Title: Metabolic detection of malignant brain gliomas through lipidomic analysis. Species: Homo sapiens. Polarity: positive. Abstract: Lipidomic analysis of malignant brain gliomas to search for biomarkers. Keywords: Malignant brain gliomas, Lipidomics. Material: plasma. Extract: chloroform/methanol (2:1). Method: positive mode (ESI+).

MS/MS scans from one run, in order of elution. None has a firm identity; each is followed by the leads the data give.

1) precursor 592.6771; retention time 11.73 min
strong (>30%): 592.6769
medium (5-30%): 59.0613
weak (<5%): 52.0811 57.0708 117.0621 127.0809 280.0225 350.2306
Fragments with one fitting formula: 59.0613 C2H7N2+, 57.0708 C4H9+. No formula scored well. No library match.

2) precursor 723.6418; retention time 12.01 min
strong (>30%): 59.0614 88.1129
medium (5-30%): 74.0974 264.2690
Tentative composition C47H83N2O3+. This ion alone may not settle the call. Confidence 0.63.
Annotated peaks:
- 59.0614 = C2H7N2+
- 74.0974 = C4H12N+
- 88.1129 = C5H14N+
- 264.2690 = C18H34N+

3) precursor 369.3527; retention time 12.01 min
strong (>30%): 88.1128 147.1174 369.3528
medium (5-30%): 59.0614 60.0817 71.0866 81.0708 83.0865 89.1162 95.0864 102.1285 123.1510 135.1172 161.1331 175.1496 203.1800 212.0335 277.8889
The ion is C27H45+. This scan alone may not settle the call.
